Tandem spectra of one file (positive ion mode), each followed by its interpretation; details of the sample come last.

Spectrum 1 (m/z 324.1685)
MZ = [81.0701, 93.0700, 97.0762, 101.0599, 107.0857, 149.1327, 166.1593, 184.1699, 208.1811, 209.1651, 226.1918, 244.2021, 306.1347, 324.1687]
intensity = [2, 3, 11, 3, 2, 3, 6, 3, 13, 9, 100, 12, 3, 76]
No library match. No confident formula. Fragments with one fitting formula: 166.1593 C11H20N+, 97.0762 C5H9N2+. Eluted at 4.3 min.

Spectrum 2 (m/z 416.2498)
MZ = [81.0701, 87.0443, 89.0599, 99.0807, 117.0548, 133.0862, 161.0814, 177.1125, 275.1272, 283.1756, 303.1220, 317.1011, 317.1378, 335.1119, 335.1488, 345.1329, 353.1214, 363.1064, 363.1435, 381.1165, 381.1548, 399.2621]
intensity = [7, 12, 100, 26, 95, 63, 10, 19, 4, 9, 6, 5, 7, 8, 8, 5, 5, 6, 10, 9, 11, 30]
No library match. No confident formula. Fragments with one fitting formula: 133.0862 C6H13O3+, 117.0548 C5H9O3+, 99.0807 C6H11O+, 89.0599 C4H9O2+, 87.0443 C4H7O2+, 81.0701 C6H9+. Commonly read as 133.0862 (polyethylene glycol unit), 89.0599 (polyethylene glycol unit), though other structures fit. Eluted at 4.4 min.

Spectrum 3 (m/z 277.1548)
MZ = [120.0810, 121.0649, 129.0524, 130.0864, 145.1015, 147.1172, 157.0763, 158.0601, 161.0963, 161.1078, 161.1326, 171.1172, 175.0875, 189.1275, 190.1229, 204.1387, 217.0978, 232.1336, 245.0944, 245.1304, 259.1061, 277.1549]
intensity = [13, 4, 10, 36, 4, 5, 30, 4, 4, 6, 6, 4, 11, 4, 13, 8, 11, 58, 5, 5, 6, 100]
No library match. No confident formula. Fragments with one fitting formula: 171.1172 C13H15+, 161.1326 C12H17+, 161.1078 C10H13N2+, 157.0763 C10H9N2+, 147.1172 C11H15+, 145.1015 C11H13+, 130.0864 C6H12NO2+, 121.0649 C8H9O+, 120.0810 C8H10N+. Commonly read as 120.0810 (phenylalanine immonium), though other structures fit. Eluted at 4.4 min.

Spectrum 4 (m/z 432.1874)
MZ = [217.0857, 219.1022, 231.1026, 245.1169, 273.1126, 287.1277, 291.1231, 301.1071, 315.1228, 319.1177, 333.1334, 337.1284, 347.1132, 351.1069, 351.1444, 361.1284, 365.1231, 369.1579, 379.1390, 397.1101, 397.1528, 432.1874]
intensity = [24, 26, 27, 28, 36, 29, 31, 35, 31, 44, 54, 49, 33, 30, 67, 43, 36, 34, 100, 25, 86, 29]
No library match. No confident formula. Eluted at 4.4 min.

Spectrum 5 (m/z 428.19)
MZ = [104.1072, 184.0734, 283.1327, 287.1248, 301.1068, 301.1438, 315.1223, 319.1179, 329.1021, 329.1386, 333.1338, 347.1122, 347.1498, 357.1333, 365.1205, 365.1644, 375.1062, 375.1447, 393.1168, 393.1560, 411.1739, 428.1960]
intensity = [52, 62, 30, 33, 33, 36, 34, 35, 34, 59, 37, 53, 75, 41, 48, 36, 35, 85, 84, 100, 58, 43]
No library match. No confident formula. Fragments with one fitting formula: 104.1072 C5H14NO+. Commonly read as 104.1072 (choline), though other structures fit. Eluted at 4.4 min.

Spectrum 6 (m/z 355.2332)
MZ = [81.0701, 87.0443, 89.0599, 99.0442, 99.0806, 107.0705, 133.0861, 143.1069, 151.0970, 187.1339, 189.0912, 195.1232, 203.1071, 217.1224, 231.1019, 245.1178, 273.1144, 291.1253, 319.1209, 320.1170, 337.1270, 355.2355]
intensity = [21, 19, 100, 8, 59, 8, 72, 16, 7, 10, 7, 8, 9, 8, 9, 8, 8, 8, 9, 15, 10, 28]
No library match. No confident formula. Fragments with one fitting formula: 143.1069 C8H15O2+, 133.0861 C6H13O3+, 107.0705 C4H11O3+, 99.0806 C6H11O+, 99.0442 C5H7O2+, 89.0599 C4H9O2+, 87.0443 C4H7O2+, 81.0701 C6H9+. Commonly read as 133.0861 (polyethylene glycol unit), 89.0599 (polyethylene glycol unit), though other structures fit. Eluted at 4.4 min.

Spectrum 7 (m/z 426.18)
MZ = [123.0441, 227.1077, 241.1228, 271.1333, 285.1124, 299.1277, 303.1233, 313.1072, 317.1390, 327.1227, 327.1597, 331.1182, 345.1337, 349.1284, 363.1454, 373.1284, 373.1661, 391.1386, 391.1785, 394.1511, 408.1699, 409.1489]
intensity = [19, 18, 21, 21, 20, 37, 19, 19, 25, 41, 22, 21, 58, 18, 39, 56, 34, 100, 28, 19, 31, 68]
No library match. No confident formula. Fragments with one fitting formula: 123.0441 C7H7O2+. Eluted at 4.4 min.

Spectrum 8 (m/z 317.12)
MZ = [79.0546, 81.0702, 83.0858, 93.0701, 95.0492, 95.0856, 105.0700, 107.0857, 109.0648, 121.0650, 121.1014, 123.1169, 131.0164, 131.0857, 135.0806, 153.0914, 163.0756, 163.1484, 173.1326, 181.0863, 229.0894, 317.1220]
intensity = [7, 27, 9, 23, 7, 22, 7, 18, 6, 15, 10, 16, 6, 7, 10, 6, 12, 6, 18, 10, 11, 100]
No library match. No confident formula. Fragments with one fitting formula: 173.1326 C13H17+, 163.1484 C12H19+, 135.0806 C9H11O+, 131.0857 C10H11+, 123.1169 C9H15+, 121.1014 C9H13+, 121.0650 C8H9O+, 109.0648 C7H9O+, 107.0857 C8H11+, 105.0700 C8H9+, 95.0856 C7H11+, 95.0492 C6H7O+, 93.0701 C7H9+, 83.0858 C6H11+, 81.0702 C6H9+, 79.0546 C6H7+. Eluted at 4.4 min.

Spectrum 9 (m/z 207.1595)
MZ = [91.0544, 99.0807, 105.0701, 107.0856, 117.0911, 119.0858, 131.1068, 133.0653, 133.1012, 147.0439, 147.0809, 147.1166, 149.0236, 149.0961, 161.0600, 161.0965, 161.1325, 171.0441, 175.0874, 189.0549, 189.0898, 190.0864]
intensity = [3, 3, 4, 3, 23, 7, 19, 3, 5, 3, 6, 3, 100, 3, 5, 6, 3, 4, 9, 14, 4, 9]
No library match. No confident formula. Fragments with one fitting formula: 131.1068 C7H15O2+, 117.0911 C6H13O2+. Eluted at 4.5 min.

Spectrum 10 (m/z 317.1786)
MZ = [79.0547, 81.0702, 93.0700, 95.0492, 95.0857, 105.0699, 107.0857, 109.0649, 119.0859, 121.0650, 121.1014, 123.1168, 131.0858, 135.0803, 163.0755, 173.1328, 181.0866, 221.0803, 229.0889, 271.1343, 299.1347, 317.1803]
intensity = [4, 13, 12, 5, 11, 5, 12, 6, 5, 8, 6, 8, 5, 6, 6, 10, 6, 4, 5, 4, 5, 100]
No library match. No confident formula. Fragments with one fitting formula: 173.1328 C13H17+, 131.0858 C10H11+, 123.1168 C9H15+, 121.1014 C9H13+, 119.0859 C9H11+, 109.0649 C7H9O+, 107.0857 C8H11+, 105.0699 C8H9+, 95.0857 C7H11+, 95.0492 C6H7O+, 93.0700 C7H9+, 81.0702 C6H9+, 79.0547 C6H7+. Eluted at 4.5 min.

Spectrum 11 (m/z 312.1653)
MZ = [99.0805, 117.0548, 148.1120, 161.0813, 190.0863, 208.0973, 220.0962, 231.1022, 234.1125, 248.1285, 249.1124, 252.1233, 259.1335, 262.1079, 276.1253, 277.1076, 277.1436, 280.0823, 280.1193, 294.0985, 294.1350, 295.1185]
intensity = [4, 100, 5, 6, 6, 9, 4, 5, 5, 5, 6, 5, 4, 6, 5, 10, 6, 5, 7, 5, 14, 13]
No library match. No confident formula. Fragments with one fitting formula: 117.0548 C5H9O3+. Eluted at 4.5 min.

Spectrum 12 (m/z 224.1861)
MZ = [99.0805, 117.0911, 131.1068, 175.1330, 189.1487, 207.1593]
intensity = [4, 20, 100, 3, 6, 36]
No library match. No confident formula. Eluted at 4.5 min.

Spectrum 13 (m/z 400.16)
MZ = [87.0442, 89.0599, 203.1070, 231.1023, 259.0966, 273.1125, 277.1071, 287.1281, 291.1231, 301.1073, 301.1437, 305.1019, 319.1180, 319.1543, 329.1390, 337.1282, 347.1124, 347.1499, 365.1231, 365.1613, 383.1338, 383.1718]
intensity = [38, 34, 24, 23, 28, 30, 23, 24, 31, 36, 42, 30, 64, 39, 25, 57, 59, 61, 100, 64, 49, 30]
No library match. No confident formula. Fragments with one fitting formula: 89.0599 C4H9O2+, 87.0442 C4H7O2+. Commonly read as 89.0599 (polyethylene glycol unit), though other structures fit. Eluted at 4.5 min.

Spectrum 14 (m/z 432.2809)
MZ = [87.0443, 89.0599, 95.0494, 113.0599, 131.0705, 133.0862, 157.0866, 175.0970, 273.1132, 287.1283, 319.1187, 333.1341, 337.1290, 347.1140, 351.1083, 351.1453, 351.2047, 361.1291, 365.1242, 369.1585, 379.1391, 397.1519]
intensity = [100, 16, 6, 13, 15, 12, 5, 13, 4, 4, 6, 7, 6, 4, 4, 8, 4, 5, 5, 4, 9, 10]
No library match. No confident formula. Fragments with one fitting formula: 133.0862 C6H13O3+, 131.0705 C6H11O3+, 113.0599 C6H9O2+, 95.0494 C6H7O+, 89.0599 C4H9O2+, 87.0443 C4H7O2+. Commonly read as 89.0599 (polyethylene glycol unit), though other structures fit. Eluted at 4.5 min.

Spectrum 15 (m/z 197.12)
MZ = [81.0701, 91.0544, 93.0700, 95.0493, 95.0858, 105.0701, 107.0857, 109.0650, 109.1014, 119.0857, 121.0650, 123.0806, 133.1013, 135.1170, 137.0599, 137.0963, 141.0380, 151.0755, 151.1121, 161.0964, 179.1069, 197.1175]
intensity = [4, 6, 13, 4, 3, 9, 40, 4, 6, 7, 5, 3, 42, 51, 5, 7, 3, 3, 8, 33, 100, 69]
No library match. No confident formula. Eluted at 4.5 min.

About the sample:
Source given for the study: environmental samples
Mass spectrometer: Q Exactive
Preparation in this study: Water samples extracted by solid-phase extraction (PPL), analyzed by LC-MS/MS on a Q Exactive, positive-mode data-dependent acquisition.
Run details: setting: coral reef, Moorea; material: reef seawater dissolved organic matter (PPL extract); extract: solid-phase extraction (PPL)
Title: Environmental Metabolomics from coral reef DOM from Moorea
